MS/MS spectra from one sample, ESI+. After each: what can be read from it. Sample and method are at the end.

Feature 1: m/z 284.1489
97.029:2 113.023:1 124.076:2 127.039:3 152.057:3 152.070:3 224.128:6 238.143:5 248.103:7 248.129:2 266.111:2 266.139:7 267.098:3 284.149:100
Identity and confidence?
Ion formula probably C14H22NO5+. Estimated probability 0.82. Retention time: 60 s.
Peaks:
  97.029 C5H5O2+ loss of C9H17NO3
  113.023 C5H5O3+ loss of C9H17NO2
  124.076 C7H10NO+ loss of C7H12O4
  127.039 C6H7O3+ loss of C8H15NO2
  152.070 C8H10NO2+ loss of C6H12O3
  224.128 C12H18NO3+ loss of C2H4O2
  238.143 C13H20NO3+ loss of CH2O2
  248.129 C14H18NO3+ loss of 2 H2O
  266.139 C14H20NO4+ loss of H2O
  284.149 precursor

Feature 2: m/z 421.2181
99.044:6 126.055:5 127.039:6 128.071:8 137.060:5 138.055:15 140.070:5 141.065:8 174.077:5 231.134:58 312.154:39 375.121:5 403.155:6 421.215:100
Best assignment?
Small ions: 138.055 C7H8NO2+, 137.060 C8H9O2+, 128.071 C6H10NO2+, 127.039 C6H7O3+, 126.055 C6H8NO2+, 99.044 C5H7O2+. Formula: undetermined. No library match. Retention time: 62 s.

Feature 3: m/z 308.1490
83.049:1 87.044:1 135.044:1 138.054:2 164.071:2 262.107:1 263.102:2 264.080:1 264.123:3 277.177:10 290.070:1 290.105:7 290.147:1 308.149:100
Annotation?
Ion formula probably C16H22NO5+. This scan alone may not settle the call. Retention time: 62 s.

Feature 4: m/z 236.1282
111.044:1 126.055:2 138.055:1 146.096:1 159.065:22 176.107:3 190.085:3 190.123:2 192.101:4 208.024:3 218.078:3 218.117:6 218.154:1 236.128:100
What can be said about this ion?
Ion formula probably C13H18NO3+. Retention time: 63 s.

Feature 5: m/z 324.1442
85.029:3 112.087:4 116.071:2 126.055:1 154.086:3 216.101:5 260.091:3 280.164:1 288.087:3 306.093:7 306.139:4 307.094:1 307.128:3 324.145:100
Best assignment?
Ion formula probably C16H22NO6+. Estimated probability 0.62. Retention time: 63 s.
Peaks:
  85.029 C4H5O2+
  116.071 C5H10NO2+
  126.055 C6H8NO2+ loss of C10H14O4
  154.086 C8H12NO2+ loss of C8H10O4
  216.101 C13H14NO2+ loss of C3H8O4
  260.091 C14H14NO4+ loss of C2H8O2
  324.145 precursor

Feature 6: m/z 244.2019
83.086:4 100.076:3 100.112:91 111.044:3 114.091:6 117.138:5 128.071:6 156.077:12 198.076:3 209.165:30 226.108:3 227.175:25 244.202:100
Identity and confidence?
Tentatively N'-(6-aminohexyl)hexanediamide, NCCCCCCNC(=O)CCCCC(N)=O (C12H25N3O2, [M+H]+). Estimated probability 0.51. Retention time: 64 s.
Peaks:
  100.112 C6H14N+ loss of C6H12N2O2
  114.091 C6H12NO+ loss of C6H14N2O
  117.138 C6H17N2+ loss of C6H9NO2
  128.071 C6H10NO2+ loss of C6H16N2
  209.165 C12H21N2O+ loss of H2O + NH3
  227.175 C12H23N2O2+ loss of NH3
  244.202 precursor
Structure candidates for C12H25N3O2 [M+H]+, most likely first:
  N'-(6-aminohexyl)hexanediamide, NCCCCCCNC(=O)CCCCC(N)=O (0.51)
  not listed (0.49)

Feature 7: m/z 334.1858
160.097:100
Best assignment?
Ion formula probably C15H28NO7+. This scan alone may not settle the call. Estimated probability 0.88. Retention time: 65 s.
Peaks:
  160.097 C7H14NO3+ loss of C8H14O4

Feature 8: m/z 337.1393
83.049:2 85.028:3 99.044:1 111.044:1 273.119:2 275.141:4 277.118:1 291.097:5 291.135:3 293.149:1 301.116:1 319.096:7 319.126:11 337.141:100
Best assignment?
Ion formula probably C16H21N2O6+. Retention time: 66 s.

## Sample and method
Source given for the study: environmental samples
Acquired on: Q Exactive
Study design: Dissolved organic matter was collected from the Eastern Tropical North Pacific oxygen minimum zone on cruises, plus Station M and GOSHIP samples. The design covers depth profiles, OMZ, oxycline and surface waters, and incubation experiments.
Extract: solid phase extraction (PPL), methanol
Material: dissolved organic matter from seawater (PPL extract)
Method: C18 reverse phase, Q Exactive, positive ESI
Study: Lab ETNP 2017 and 2018
Keywords: DOM, marine metabolomes
MassIVE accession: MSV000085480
